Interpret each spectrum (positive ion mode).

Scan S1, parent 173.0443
55.0545=20 (C4H7+), 67.0542=16 (C5H7+), 69.0698=15, 71.0491=37 (C4H7O+), 81.0334=35 (C5H5O+), 81.0698=24, 84.0442=18, 85.0283=45 (C4H5O2+), 85.0647=15 (C5H9O+), 89.0710=15, 95.0852=26, 99.0438=35 (C5H7O2+), 109.1010=19, 113.0231=100 (C5H5O3+), 113.0595=25, 119.9509=18, 127.0389=18 (C6H7O3+), 127.0752=23, 131.9740=16, 149.9607=44, 167.9703=17, 173.0442=38 (precursor)
What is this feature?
Tentative composition C7H9O5+. Estimated probability 0.87. Observed at 0.1 min.

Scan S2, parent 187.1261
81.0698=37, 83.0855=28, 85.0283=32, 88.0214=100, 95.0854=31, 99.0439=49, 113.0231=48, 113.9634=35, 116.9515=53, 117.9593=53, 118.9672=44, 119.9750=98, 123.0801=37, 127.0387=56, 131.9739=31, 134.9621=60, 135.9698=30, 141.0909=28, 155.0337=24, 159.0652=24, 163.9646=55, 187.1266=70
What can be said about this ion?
Likely inorganic or metal-containing ion. This scan alone may not settle the call. Estimated probability 0.78. Observed at 0.1 min.

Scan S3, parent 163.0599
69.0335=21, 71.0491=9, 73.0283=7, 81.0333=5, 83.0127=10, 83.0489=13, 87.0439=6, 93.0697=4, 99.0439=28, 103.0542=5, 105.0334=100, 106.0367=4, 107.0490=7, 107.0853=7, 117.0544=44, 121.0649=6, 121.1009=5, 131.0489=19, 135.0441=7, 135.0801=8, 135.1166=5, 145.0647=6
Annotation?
Ion formula C6H11O5+; adduct and structure open. Observed at 0.1 min.

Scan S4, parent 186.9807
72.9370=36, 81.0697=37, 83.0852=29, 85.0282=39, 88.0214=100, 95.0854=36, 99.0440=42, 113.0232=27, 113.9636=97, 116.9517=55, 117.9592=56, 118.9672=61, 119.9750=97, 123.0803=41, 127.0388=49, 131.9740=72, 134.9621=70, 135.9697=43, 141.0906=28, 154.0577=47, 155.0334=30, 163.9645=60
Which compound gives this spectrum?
Likely inorganic or metal-containing ion. This scan alone may not settle the call. Estimated probability 0.78. Observed at 0.1 min.

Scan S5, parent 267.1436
57.0702=32 (C4H9+), 67.0542=11 (C5H7+), 69.0700=26 (C5H9+), 71.0855=14 (C5H11+), 73.0283=100 (C3H5O2+), 81.0697=28 (C6H9+), 89.0595=80 (C4H9O2+), 95.0491=12 (C6H7O+), 95.0855=53 (C7H11+), 99.0440=25 (C5H7O2+), 109.0647=26 (C7H9O+), 109.1010=25 (C8H13+), 121.1011=12 (C9H13+), 123.0805=11 (C8H11O+), 123.1167=12 (C9H15+), 133.0852=45 (C6H13O3+), 149.0966=12 (C10H13O+), 172.9774=14, 191.1062=13, 209.1169=36, 239.1490=14 (C10H23O6+), 249.1477=46
Best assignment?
Ion C11H23O7+, likely [M+H]+ of C11H22O7; structure open. Estimated probability 0.77. Observed at 0.2 min.
Candidates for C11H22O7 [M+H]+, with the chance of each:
20% O=COCCOCCOCCOCCOCCO (in silico)
80% something else

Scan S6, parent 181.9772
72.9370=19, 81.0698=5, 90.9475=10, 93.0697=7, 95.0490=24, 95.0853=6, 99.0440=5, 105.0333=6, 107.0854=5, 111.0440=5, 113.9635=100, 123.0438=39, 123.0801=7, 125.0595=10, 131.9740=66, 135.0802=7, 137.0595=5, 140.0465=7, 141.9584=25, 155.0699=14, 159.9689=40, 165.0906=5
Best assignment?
Reads as iron adduct ion (FeC5H6N2O2+). Estimated probability 0.88. Observed at 0.2 min.

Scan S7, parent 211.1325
57.0337=51 (C3H5O+), 67.0544=23 (C5H7+), 69.0698=22 (C5H9+), 81.0698=47 (C6H9+), 95.0490=28 (C6H7O+), 95.0854=70 (C7H11+), 99.0438=28 (C5H7O2+), 105.0334=22 (C7H5O+), 109.0646=28 (C7H9O+), 109.1011=58 (C8H13+), 113.9635=100, 119.0854=22 (C9H11+), 123.0438=28 (C7H7O2+), 123.0802=26 (C8H11O+), 131.9740=71, 133.1007=26 (C10H13+), 135.1165=26 (C10H15+), 149.0595=24 (C9H9O2+), 151.0387=47, 151.0743=23 (C9H11O2+), 165.0906=24 (C10H13O2+), 193.0855=23
What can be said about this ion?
Ion C12H19O3+, likely [M+H]+ of C12H18O3; structure open. Estimated probability 0.98. Observed at 0.2 min.

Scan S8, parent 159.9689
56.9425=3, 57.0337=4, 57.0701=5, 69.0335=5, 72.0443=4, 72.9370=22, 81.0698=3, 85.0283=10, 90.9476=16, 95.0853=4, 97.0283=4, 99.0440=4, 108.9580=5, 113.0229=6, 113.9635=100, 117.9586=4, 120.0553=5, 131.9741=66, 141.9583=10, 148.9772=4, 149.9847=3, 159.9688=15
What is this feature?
Reads as iron adduct ion (FeC3H6NO3+). Estimated probability 0.97. Observed at 0.2 min.

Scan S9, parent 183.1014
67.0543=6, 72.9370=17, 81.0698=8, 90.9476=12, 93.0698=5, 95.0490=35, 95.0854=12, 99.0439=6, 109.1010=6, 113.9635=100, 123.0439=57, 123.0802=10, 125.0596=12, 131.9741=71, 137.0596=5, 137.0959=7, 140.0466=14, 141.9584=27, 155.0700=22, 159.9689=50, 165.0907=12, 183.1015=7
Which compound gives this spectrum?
Ion C10H15O3+, likely [M+H]+ of C10H14O3; structure open. Much of the strong signal is not assigned to this ion. Observed at 0.2 min.

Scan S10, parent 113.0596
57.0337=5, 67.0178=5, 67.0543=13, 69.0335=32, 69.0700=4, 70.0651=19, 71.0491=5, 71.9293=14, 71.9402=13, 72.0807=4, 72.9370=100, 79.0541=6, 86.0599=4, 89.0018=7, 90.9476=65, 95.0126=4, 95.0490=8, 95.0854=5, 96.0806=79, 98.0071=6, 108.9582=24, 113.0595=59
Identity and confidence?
Precursor loses CH2O2 to 67.0543. Fragments with one fitting formula: 95.0490 C6H7O+, 79.0541 C6H7+, 71.0491 C4H7O+, 69.0335 C4H5O+, 67.0543 C5H7+, 57.0337 C3H5O+. No formula scored well. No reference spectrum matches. Observed at 0.2 min.

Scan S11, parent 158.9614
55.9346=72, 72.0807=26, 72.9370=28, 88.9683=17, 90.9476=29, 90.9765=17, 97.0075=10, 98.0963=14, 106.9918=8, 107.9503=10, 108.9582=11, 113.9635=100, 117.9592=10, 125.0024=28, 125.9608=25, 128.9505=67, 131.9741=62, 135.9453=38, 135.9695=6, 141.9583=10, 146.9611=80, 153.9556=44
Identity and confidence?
Likely inorganic or metal-containing ion. Estimated probability 0.80. Observed at 0.2 min.

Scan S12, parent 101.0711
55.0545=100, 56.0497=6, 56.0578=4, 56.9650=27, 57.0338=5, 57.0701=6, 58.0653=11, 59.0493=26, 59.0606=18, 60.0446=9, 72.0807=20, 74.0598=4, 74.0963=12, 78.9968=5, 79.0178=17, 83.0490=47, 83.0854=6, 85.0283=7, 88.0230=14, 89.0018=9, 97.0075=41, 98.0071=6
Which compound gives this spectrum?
Ion C4H9N2O+, likely [M+H]+ of C4H8N2O; structure open. Observed at 0.2 min.

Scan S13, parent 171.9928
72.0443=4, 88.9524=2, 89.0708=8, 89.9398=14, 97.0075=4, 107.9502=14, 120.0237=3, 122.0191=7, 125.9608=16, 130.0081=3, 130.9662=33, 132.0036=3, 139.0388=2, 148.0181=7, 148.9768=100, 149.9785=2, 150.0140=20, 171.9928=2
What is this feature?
Likely inorganic or metal-containing ion. Estimated probability 0.80. Observed at 0.2 min.

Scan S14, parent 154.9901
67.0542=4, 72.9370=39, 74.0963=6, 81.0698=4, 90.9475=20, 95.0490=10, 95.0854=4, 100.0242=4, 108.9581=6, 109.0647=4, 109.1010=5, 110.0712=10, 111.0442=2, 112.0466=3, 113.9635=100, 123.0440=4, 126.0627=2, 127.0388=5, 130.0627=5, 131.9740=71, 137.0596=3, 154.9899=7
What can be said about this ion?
Likely inorganic or metal-containing ion. Estimated probability 0.80. Observed at 0.3 min.

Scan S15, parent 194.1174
58.0653=12 (C3H8N+), 89.0595=5, 105.0697=1, 107.0491=2 (C7H7O+), 109.9585=1, 111.9682=1, 118.0860=1, 125.0592=1, 130.0166=2, 133.0645=1, 133.0858=1, 134.0681=1, 135.0438=36 (C8H7O2+), 135.0789=1, 136.0472=2, 141.9703=2, 149.0119=1, 153.0542=1, 161.0595=1, 163.0383=1, 170.9724=3, 194.1173=100 (precursor)
What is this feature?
Tentatively (4-carboxyphenyl)methyl-trimethylazanium, C[N+](C)(C)Cc1ccc(C(=O)O)cc1 or a related isomer (C11H16NO2, [M]+). Estimated probability 0.51. Observed at 0.3 min.
Candidates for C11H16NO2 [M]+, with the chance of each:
33% (4-carboxyphenyl)methyl-trimethylazanium, C[N+](C)(C)Cc1ccc(C(=O)O)cc1
6% (3-carboxyphenyl)methyl-trimethylazanium, C[N+](C)(C)Cc1cccc(C(=O)O)c1
61% something else

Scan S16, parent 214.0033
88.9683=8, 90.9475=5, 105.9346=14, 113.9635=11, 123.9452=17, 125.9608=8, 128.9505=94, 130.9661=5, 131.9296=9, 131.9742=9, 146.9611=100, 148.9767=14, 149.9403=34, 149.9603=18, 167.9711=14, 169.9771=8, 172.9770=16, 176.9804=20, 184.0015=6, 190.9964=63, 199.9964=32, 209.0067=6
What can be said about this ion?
Likely inorganic or metal-containing ion. Estimated probability 0.80. Observed at 0.3 min.

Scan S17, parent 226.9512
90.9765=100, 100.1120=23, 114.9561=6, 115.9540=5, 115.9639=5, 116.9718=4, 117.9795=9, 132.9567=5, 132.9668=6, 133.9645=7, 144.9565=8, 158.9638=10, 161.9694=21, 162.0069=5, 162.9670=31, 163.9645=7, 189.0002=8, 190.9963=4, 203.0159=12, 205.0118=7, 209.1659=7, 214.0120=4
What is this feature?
Likely inorganic or metal-containing ion. Estimated probability 0.80. Observed at 0.3 min.

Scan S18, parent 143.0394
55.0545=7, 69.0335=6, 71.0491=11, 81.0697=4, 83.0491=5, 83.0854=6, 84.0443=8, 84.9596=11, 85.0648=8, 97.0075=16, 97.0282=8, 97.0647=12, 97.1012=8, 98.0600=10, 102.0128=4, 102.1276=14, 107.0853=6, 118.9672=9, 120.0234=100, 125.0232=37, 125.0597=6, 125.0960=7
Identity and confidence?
Fragments with one fitting formula: 98.0600 C5H8NO+, 97.0647 C6H9O+, 84.0443 C4H6NO+, 83.0491 C5H7O+, 71.0491 C4H7O+, 69.0335 C4H5O+. No formula scored well. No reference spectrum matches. Observed at 0.3 min.

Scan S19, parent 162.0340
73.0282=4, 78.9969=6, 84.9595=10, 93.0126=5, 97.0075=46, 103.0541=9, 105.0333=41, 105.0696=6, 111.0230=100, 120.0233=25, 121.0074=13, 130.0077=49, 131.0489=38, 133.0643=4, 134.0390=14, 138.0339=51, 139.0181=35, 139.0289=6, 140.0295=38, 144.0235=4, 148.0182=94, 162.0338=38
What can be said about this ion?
Precursor loses CO to 134.0390, CH4O to 130.0077, C2H2O to 120.0233. No formula scored well. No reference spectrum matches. Observed at 0.3 min.

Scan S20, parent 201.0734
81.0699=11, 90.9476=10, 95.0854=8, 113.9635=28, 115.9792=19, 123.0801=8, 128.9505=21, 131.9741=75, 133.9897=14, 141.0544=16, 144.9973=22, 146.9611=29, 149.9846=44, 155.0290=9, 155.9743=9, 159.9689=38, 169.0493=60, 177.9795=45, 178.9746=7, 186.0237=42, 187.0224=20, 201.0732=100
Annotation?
Tentative composition C7H14NaO5+. The call may need more than this one scan. Much of the strong signal is not assigned to this ion. Observed at 0.3 min.

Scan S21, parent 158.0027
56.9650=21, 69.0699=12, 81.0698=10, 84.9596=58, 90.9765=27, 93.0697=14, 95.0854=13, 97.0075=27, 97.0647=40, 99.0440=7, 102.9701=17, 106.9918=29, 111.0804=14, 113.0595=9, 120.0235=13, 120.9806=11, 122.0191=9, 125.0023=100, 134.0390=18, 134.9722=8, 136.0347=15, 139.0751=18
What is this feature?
No formula scored well. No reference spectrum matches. Observed at 0.3 min.

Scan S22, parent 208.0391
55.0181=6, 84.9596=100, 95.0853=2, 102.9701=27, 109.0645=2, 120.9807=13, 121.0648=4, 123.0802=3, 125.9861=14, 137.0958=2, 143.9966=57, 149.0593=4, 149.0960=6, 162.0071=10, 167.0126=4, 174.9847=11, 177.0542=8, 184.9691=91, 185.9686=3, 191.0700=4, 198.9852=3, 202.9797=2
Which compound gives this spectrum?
Reads as calcium adduct ion (CaC7H10N3O2+). This scan alone may not settle the call. Estimated probability 0.79. Observed at 0.3 min.

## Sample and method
Mass spectrometer: Q Exactive
Run type: blank
Method: C18 positive ESI Q Exactive Plus
Study: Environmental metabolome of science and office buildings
Tags: built environment
